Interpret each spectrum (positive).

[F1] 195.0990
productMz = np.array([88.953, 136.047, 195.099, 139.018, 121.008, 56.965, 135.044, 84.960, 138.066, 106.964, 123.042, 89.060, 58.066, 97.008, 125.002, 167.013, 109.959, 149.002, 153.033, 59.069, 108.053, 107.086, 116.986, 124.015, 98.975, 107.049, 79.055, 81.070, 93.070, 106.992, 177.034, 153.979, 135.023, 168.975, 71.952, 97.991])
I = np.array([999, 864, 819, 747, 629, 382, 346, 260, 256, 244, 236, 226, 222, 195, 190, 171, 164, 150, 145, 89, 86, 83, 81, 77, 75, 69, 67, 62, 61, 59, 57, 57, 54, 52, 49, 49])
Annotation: Best ion formula, uncertain: C9H16NaO3+. This spectrum alone may not be enough to confirm it. Some main peaks are unassigned, so the spectrum may be mixed. tR 0.6 min.

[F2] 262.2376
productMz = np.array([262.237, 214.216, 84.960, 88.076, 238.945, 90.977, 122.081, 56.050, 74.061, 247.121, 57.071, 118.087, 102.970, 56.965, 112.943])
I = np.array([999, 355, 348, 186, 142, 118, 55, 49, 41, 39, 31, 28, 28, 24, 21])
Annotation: Best ion formula, uncertain: C14H32NO3+. tR 4.6 min.
Annotated peaks: 56.050 = C3H6N+ | 57.071 = C4H9+ | 74.061 = C3H8NO+ | 88.076 = C4H10NO+ | 118.087 = C5H12NO2+ | 122.081 = C4H12NO3+ | 214.216 = C13H28NO+ loss of CH4O2 | 262.237 = precursor
Candidates for C14H32NO3 [M]+, with the chance of each: CCCCCCCCCC[N+](O)(CCO)CCO (in silico) 0.08 | CCCCCCCCCC[N+](CO)(CO)CCO (in silico) 0.05 | something else 0.87

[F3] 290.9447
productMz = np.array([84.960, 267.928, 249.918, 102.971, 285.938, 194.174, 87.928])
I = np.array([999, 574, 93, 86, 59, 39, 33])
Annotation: Reads as inorganic or metal-containing ion. tR 0.4 min.

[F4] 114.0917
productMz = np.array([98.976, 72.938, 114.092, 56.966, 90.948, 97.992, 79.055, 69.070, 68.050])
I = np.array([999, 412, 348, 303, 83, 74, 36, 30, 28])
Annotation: Best ion formula, uncertain: C6H12NO+. Another ion of the same compound would help confirm this. Some main peaks are unassigned, so the spectrum may be mixed. tR 0.7 min.

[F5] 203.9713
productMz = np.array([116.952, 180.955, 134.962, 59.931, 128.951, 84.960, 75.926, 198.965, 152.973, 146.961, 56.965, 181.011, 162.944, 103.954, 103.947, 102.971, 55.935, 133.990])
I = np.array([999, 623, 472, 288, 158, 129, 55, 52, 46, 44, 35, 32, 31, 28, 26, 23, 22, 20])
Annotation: Reads as inorganic or metal-containing ion. tR 0.3 min.

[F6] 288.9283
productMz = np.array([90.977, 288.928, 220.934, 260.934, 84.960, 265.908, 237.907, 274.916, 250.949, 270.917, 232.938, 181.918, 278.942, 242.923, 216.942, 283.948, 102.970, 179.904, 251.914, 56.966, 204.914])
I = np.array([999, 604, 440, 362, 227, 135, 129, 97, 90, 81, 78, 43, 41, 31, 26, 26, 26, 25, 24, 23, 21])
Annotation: Reads as inorganic or metal-containing ion. tR 1.2 min.

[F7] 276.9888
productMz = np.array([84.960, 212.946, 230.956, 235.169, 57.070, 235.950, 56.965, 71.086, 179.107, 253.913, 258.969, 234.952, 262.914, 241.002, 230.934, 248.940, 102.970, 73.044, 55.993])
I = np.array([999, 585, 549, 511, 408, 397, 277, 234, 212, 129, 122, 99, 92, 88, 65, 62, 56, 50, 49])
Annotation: Reads as inorganic or metal-containing ion. tR 3.0 min.

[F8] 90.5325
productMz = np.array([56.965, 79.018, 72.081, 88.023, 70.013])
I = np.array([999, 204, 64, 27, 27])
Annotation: No annotation. tR 2.9 min.

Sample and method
MS platform: Q Exactive Plus
Material: backyard soil
Setting: city: Ladera Ranch
Method: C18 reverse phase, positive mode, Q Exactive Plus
State: CA
Extract: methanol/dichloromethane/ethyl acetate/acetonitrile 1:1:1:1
Project: Universtiy of Oklahoma USA soils 2019
MassIVE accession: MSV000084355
